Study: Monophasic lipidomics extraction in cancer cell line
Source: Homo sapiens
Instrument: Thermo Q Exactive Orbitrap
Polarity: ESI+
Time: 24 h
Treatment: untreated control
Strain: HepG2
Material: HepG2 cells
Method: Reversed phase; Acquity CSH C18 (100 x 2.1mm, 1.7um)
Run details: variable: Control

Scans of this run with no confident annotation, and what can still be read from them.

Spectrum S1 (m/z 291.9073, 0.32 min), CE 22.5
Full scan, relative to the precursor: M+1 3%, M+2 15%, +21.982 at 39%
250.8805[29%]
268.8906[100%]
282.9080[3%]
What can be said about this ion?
Reads as inorganic or metal-containing ion. This scan alone may not settle the call.

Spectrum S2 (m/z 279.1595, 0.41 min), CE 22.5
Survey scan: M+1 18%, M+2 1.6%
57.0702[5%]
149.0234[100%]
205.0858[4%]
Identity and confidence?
C16H23O4+; most likely C16H22O4 as [M+H]+. No structure assigned. Class: Benzene and substituted derivatives.
Ranked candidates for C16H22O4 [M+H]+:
Dibutyl phthalate, CCCCOC(=O)c1ccccc1C(=O)OCCCC 0.44
Diisobutyl phthalate, CC(C)COC(=O)c1ccccc1C(=O)OCC(C)C 0.07
Butyl isobutyl phthalate, CCCCOC(=O)c1ccccc1C(=O)OCC(C)C 0.06
Octyl hydrogen phthalate, CCCCCCCCOC(=O)c1ccccc1C(=O)O 0.05
none of these 0.38
Peaks:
149.0234 C8H5O3+ (loss of C8H18O)
57.0702 C4H9+

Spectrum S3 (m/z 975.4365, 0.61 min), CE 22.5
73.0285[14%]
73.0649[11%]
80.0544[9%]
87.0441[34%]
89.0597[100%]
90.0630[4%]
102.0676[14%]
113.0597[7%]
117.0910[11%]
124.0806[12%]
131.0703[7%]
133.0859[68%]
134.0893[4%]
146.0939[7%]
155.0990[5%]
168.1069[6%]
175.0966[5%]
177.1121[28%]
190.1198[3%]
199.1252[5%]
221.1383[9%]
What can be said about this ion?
Small ions: 89.0597 C4H9O2+, 87.0441 C4H7O2+, 73.0649 C4H9O+, 73.0285 C3H5O2+. Commonly read as 89.0597 (polyethylene glycol unit), though other structures fit. The spectrum may be mixed.

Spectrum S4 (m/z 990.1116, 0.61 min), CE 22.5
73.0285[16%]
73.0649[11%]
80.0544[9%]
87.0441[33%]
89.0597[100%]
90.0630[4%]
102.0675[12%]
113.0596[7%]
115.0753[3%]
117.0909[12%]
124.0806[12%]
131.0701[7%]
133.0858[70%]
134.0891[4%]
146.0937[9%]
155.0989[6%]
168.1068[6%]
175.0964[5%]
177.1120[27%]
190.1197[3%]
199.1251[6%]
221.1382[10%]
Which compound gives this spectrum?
Small ions: 89.0597 C4H9O2+, 87.0441 C4H7O2+, 73.0285 C3H5O2+. Commonly read as 89.0597 (polyethylene glycol unit), though other structures fit. The spectrum may be mixed.

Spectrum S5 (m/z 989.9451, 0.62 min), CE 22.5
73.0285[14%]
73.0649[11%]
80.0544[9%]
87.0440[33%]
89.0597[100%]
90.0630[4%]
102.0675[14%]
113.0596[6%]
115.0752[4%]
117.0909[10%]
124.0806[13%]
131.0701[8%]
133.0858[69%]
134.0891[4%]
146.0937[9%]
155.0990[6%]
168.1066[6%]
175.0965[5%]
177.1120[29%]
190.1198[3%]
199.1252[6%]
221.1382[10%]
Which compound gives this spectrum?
Reads as multiply charged ion. This ion alone may not settle the call. The spectrum may be mixed.

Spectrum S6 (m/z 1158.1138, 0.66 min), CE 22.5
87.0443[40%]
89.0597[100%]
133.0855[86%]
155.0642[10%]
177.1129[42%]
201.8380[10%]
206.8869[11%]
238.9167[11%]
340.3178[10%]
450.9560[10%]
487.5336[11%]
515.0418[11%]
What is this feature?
Small ions: 89.0597 C4H9O2+, 87.0443 C4H7O2+. Commonly read as 89.0597 (polyethylene glycol unit), though other structures fit.

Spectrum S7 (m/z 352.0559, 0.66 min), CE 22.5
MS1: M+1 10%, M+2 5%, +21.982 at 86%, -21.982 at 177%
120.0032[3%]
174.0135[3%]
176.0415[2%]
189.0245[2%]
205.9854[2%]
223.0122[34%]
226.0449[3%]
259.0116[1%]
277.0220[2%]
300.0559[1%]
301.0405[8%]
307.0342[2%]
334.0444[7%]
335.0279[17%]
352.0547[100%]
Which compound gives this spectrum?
Mass differences fit NH3 to 335.0279, H2O to 334.0444, C5H7NO3 to 223.0122.

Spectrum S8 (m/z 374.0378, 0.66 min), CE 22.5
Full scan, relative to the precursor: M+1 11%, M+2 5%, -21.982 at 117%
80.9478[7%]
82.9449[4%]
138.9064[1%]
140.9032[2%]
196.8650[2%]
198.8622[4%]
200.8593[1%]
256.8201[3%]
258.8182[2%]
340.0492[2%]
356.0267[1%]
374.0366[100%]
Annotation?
Reads as inorganic or metal-containing ion.

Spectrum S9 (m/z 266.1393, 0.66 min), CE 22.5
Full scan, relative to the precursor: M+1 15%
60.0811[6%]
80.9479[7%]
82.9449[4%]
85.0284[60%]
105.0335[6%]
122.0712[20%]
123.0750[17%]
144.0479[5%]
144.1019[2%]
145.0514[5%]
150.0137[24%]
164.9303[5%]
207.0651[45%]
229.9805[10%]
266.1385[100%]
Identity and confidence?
Best ion formula, uncertain: C14H20NO4+. The call may need more than this one scan.
Peaks:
266.1385 C14H20NO4+ precursor
207.0651 C11H11O4+ (loss of C3H9N)
105.0335 C7H5O+ (loss of C7H15NO3)
85.0284 C4H5O2+ (loss of C10H15NO2)
60.0811 C3H10N+

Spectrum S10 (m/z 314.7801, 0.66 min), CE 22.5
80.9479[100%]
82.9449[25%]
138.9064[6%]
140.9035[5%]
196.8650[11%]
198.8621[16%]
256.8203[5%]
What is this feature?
Reads as inorganic or metal-containing ion.

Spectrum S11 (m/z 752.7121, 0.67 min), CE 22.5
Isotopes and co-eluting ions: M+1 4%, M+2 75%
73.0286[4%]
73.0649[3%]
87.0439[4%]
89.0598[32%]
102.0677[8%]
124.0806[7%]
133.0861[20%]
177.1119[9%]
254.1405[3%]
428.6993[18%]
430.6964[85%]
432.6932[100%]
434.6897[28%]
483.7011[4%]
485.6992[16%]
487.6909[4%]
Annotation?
Small ions: 133.0861 C6H13O3+, 89.0598 C4H9O2+. Commonly read as 133.0861 (polyethylene glycol unit), 89.0598 (polyethylene glycol unit), though other structures fit.

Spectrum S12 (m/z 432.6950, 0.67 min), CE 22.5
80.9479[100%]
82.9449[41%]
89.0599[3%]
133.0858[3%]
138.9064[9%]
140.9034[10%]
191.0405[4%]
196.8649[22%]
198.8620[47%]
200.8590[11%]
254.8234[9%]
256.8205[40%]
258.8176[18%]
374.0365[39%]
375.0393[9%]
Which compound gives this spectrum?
Reads as inorganic or metal-containing ion.

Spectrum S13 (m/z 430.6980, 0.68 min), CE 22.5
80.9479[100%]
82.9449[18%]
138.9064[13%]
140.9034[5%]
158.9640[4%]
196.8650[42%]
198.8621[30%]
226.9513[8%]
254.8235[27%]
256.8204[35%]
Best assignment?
Reads as inorganic or metal-containing ion.

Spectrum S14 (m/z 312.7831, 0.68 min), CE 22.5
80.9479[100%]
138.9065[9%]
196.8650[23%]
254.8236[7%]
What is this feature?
Reads as inorganic or metal-containing ion.

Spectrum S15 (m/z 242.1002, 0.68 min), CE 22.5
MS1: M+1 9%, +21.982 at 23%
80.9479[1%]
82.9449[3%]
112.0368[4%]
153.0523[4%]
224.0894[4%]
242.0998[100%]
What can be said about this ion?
[M+Na]+ of C9H17NO5; best candidate, uncertain: pantothenic acid, CC(C)(CO)C(O)C(=O)NCCC(=O)O.
Ranked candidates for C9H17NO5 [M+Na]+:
pantothenic acid, CC(C)(CO)C(O)C(=O)NCCC(=O)O 0.58
3-[(2,4-dihydroxy-4-methylpentanoyl)amino]propanoic acid, CC(C)(O)CC(O)C(=O)NCCC(=O)O 0.03
CC(C)(CO)C(O)C(=O)OCCC(N)=O 0.03
none of these 0.36
Peaks:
242.0998 C9H17NNaO5+ precursor
224.0894 C9H15NNaO4+ (loss of H2O)
153.0523 C6H10NaO3+ (loss of C3H7NO2)
112.0368 C3H7NNaO2+ (loss of C6H10O3)

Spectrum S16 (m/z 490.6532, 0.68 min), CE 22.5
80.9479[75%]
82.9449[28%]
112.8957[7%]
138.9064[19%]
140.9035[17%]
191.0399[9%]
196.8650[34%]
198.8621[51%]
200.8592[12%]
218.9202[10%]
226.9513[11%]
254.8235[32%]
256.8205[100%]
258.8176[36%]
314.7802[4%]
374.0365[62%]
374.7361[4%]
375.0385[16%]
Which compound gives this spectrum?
Reads as inorganic or metal-containing ion.

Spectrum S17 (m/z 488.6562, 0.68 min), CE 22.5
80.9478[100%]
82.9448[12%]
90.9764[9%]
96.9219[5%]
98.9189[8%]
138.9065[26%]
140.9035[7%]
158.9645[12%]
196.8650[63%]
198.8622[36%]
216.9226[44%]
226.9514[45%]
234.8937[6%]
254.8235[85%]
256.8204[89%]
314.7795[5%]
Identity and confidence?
Reads as inorganic or metal-containing ion.

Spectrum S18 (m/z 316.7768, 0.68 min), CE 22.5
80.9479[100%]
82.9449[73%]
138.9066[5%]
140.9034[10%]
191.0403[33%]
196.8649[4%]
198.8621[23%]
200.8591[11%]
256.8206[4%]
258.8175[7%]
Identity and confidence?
Reads as inorganic or metal-containing ion.

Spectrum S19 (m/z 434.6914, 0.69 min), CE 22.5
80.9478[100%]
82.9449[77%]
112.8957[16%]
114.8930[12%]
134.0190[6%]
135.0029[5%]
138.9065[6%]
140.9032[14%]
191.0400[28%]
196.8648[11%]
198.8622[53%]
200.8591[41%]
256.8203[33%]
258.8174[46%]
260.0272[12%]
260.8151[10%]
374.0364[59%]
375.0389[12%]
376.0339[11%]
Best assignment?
Reads as inorganic or metal-containing ion.

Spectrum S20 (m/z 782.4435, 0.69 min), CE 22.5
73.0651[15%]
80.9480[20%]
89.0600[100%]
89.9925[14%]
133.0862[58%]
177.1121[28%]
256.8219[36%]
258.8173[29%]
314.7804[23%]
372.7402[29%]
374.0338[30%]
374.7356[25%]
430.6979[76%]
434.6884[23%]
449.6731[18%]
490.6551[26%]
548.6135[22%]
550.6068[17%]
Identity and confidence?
Small ions: 133.0862 C6H13O3+, 89.0600 C4H9O2+, 73.0651 C4H9O+. Commonly read as 133.0862 (polyethylene glycol unit), 89.0600 (polyethylene glycol unit), though other structures fit.

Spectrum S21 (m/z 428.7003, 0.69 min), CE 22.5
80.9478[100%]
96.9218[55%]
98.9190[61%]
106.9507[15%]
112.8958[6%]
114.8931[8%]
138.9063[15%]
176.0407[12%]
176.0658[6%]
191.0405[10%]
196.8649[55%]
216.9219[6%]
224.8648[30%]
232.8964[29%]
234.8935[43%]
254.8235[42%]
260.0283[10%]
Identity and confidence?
Reads as inorganic or metal-containing ion.

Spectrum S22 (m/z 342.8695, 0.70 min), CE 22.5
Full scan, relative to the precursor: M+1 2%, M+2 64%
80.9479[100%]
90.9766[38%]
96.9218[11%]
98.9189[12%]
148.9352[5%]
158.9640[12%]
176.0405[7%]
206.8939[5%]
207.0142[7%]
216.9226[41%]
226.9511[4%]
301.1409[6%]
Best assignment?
Reads as inorganic or metal-containing ion.
